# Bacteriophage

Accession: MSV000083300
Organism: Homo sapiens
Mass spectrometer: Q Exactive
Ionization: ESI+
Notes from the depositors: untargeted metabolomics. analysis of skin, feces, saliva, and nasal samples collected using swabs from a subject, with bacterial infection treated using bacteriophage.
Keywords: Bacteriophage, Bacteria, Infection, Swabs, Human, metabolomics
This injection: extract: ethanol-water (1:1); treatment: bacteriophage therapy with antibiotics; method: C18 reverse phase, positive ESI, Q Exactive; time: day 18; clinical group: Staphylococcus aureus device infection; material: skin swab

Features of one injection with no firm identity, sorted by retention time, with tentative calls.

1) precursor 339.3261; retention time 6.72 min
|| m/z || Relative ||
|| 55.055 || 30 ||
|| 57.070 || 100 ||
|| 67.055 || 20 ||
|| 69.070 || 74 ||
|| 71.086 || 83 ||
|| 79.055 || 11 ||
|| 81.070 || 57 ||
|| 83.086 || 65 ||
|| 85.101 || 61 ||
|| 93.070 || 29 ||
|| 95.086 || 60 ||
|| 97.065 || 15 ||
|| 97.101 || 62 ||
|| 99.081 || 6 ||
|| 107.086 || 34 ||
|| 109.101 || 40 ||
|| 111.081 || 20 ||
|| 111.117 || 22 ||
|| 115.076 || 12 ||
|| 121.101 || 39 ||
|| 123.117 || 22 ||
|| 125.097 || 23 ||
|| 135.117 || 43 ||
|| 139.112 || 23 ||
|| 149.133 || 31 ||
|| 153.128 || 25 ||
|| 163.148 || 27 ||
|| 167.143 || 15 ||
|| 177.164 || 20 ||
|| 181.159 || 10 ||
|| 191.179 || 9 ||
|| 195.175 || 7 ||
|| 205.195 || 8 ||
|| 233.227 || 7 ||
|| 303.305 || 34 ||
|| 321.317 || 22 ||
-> Neutral losses: H2O to 321.317, 2 H2O to 303.305. Main product ions: 71.086 C5H11+, 57.070 C4H9+. [M+H-H2O]+ of C22H44O3; a weak lead is 8-hydroxydocosanoic acid, CCCCCCCCCCCCCCC(O)CCCCCCC(=O)O or something close to it. Class: Fatty Acyls.

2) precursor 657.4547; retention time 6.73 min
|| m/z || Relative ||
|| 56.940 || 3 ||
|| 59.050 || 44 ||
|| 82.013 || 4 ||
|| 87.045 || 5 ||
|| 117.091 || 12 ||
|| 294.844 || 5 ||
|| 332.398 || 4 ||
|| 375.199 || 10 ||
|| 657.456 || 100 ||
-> [M+Na]+ of C34H66O10; a weak lead is CCCCCCCCC=CCCCCCCCC(=O)OCCOCCOCCOCCOCCOCCOCCOCCO or something close to it. Class: Fatty Acyls. This ion alone may not settle the call.

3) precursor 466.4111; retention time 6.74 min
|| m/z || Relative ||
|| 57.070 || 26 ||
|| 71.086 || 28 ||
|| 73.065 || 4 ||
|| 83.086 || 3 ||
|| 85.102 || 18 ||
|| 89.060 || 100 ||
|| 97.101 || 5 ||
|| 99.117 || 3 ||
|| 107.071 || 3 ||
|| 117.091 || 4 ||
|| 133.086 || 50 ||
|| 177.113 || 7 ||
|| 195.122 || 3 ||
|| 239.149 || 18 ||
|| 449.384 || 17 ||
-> Neutral losses: NH3 to 449.384. Assigned ions: 449.384 C25H53O6+, 239.149 C10H23O6+, 97.101 C7H13+, 85.102 C6H13+, 71.086 C5H11+, 57.070 C4H9+. [M+NH4]+ of C25H52O6; a weak lead is CCCCCCCCCCCCCCCOCCOCCOCCOCCOCCO or something close to it. Class: Organooxygen compounds.
Candidates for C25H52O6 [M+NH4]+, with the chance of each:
CCCCCCCCCCCCCCCOCCOCCOCCOCCOCCO 55%
other 45%

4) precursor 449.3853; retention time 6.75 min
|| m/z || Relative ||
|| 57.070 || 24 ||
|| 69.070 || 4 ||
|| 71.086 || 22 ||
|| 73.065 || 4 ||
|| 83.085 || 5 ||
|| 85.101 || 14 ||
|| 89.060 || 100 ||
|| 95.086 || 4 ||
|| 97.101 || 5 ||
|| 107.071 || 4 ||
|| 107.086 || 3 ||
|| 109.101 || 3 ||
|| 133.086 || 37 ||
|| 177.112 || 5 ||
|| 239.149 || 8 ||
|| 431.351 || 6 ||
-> Peaks explained: 71.086 C5H11+, 57.070 C4H9+. [M+H]+ of C25H52O6; a weak lead is CCCCCCCCCCCCCCCOCCOCCOCCOCCOCCO or something close to it.
Candidates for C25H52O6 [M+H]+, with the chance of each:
CCCCCCCCCCCCCCCOCCOCCOCCOCCOCCO 61%
other 39%

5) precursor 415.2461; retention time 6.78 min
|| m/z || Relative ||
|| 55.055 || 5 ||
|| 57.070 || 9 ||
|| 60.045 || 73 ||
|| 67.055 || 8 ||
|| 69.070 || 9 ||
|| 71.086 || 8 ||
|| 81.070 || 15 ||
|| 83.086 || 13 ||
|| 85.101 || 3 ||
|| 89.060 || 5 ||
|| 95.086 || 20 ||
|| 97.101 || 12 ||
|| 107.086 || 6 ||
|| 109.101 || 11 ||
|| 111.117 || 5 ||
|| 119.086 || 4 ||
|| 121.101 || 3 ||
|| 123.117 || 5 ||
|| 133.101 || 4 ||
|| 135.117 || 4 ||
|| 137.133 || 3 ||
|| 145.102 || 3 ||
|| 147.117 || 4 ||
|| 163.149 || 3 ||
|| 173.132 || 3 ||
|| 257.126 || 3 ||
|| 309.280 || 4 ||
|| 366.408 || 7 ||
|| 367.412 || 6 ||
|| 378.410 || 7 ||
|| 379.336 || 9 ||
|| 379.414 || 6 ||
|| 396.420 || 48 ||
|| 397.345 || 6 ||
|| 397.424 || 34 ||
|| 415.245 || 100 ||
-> Low-mass fragments fit 95.086 C7H11+, 81.070 C6H9+, 60.045 C2H6NO+.

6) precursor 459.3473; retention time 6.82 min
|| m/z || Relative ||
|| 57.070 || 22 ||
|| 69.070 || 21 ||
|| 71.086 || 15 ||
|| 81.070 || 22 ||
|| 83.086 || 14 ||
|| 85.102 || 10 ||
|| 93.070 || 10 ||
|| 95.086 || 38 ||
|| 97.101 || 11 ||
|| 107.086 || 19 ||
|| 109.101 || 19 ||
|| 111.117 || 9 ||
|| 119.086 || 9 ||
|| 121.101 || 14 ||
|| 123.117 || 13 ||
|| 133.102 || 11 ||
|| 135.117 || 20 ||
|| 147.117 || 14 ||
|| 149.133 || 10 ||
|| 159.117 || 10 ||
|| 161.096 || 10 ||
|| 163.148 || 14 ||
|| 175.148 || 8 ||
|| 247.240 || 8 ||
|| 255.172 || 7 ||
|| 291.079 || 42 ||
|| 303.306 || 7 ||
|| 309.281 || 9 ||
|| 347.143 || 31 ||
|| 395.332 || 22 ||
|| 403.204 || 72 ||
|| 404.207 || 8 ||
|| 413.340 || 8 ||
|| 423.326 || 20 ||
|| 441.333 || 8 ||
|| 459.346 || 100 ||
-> Neutral losses: 2 H2O to 423.326, CH2O2 + H2O to 395.332. The ion is C29H47O4+. A better scan would help confirm this.

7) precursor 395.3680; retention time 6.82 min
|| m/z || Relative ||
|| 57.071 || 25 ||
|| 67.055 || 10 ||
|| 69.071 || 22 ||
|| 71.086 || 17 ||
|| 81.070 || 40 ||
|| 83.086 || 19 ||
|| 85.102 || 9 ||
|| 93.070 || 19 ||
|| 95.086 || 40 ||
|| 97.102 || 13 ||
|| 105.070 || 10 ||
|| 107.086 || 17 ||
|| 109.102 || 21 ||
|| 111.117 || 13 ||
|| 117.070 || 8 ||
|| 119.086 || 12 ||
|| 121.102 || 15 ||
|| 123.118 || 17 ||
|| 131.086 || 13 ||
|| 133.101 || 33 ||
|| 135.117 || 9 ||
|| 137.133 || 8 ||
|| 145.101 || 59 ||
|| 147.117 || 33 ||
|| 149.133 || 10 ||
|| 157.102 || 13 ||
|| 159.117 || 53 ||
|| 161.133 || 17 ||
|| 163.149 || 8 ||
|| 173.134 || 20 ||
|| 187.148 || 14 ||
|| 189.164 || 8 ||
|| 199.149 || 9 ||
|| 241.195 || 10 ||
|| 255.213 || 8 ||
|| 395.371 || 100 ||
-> Formula candidates: C29H47+ 0.76. If C29H47+: peaks explained: 159.117 C12H15+, 145.101 C11H13+, 95.086 C7H11+.

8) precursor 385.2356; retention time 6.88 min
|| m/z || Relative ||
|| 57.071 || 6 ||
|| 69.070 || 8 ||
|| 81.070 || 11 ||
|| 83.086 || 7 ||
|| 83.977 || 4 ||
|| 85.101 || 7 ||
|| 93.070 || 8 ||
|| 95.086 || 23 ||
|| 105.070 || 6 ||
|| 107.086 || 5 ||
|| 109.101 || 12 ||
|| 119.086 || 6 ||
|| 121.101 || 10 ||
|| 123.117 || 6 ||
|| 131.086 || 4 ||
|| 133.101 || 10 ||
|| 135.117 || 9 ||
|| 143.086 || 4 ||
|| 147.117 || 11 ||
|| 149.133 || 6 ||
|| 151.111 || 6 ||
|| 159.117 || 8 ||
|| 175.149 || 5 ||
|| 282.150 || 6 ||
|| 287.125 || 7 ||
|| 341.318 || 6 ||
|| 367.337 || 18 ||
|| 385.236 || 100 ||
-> Main product ions: 147.117 C11H15+, 109.101 C8H13+, 95.086 C7H11+, 81.070 C6H9+. Ion C22H34NaO4+, likely [M+Na]+ of C22H34O4; structure open.
Candidates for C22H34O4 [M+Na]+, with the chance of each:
Diheptyl phthalate, CCCCCCCOC(=O)c1ccccc1C(=O)OCCCCCCC 11%
diheptyl benzene-1,4-dicarboxylate, CCCCCCCOC(=O)c1ccc(C(=O)OCCCCCCC)cc1 8%
Diisoheptyl phthalate, CC(C)CCCCOC(=O)c1ccccc1C(=O)OCCCCC(C)C 4%
other 77%
